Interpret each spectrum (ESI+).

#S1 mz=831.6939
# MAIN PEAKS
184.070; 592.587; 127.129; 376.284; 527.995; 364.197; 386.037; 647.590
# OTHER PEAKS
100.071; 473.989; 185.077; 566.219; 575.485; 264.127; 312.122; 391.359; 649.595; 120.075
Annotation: Best ion formula, uncertain: C47H96N2O7P+. tR 398 s.

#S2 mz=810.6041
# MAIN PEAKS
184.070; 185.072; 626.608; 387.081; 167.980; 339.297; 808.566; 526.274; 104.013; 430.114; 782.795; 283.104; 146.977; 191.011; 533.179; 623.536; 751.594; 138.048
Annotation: Best ion formula, uncertain: C46H85NO8P+. tR 411 s.

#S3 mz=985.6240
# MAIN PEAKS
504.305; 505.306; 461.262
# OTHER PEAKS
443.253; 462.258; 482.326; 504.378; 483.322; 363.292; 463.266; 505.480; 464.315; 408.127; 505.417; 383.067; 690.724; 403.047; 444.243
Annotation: Best ion formula, uncertain: C46H96N2NaO14P2+. tR 440 s.

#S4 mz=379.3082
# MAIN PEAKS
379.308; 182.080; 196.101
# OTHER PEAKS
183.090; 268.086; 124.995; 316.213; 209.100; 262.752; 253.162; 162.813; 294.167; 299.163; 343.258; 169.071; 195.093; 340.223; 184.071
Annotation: Best ion formula, uncertain: C24H40N2Na+. This scan alone may not settle the call. tR 475 s.

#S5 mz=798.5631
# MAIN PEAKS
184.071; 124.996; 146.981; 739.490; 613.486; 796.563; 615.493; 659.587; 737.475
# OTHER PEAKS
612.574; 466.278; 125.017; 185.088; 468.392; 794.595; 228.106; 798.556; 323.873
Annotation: Ion C44H81NO9P+, likely [M+H]+ of C44H80NO9P; structure open. Likely class: Glycerophospholipids. tR 492 s.
Assigned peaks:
798.556 = precursor
739.490 = C41H72O9P+ (loss of C3H9N)

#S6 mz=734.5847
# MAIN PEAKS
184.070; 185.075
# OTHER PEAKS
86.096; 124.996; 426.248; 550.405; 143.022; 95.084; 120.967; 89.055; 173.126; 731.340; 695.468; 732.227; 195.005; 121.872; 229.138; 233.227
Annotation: Best ion formula, uncertain: C40H82N2O7P+. The selected precursor is its M+1 isotope peak. tR 497 s.

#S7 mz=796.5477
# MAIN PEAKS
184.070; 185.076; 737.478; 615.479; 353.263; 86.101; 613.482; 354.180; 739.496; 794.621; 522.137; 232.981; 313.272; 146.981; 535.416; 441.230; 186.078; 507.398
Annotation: Best ion formula, uncertain: C44H79NO9P+. tR 505 s.

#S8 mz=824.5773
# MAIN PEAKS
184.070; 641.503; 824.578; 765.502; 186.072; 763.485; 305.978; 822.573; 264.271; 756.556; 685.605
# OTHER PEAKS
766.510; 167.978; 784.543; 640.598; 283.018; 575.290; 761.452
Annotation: Best ion formula, uncertain: C46H83NO9P+. tR 548 s.

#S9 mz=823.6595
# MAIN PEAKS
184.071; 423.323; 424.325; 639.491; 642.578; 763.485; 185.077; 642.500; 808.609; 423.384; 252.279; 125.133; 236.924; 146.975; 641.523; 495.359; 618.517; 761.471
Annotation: Low-mass fragments fit 125.133 C9H17+. No confident formula. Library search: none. tR 576 s.

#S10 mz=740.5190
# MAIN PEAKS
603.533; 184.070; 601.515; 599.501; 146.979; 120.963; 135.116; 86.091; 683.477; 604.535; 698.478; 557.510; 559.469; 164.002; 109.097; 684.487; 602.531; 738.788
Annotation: Best ion formula, uncertain: C41H75NO8P+. tR 582 s.

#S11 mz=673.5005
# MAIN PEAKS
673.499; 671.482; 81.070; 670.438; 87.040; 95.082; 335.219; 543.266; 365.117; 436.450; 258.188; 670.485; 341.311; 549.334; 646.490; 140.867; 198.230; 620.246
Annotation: Best ion formula, uncertain: C39H70NaO7+. Another ion of the same compound would help confirm this. tR 618 s.

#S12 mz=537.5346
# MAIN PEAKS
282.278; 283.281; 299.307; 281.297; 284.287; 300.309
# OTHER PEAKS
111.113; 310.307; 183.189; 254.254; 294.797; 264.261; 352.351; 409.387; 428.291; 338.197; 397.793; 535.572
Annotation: Ion C34H69N2O2+, likely [M+H]+ of C34H68N2O2; structure open. tR 639 s.
Candidates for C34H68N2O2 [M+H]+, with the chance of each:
N-[2-(hexadecanoylamino)ethyl]hexadecanamide, CCCCCCCCCCCCCCCC(=O)NCCNC(=O)CCCCCCCCCCCCCCC, p=0.20
2-hexyl-N-[2-(2-hexyldecanoylamino)ethyl]decanamide, CCCCCCCCC(CCCCCC)C(=O)NCCNC(=O)C(CCCCCC)CCCCCCCC, p=0.04
something else, p=0.76
Assigned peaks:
310.307 = C20H40NO+
299.307 = C18H39N2O+
282.278 = C18H36NO+
281.297 = C18H37N2+

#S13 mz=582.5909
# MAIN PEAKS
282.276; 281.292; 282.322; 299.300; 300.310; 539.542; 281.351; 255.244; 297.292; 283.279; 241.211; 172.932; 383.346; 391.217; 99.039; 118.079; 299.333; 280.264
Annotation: Composition C36H76N3O2+; not identified further. Another ion of the same compound would help confirm this. tR 645 s.

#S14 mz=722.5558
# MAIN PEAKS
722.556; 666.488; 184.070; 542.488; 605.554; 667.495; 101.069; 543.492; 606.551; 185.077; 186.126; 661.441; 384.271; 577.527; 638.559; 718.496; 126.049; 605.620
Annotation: Neutral losses: C4H8 to 666.488, C6H12O6 to 542.488. Low-mass fragments fit 101.069 C4H9N2O+. No confident formula. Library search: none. tR 658 s.

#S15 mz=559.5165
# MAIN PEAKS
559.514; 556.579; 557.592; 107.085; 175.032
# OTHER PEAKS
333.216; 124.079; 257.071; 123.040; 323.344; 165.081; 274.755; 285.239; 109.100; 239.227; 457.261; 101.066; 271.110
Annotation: Best ion formula, uncertain: C34H68N2NaO2+. Another ion of the same compound would help confirm this. tR 674 s.

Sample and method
Organism listed for the study: Homo sapiens
MS platform: maXis
Preparation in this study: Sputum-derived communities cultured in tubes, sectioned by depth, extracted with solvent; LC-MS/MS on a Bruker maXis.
Treatment: tobramycin
Material: sputum culture section
Data set: 3D WinCF Tubes
Keywords: cystic fibrosis
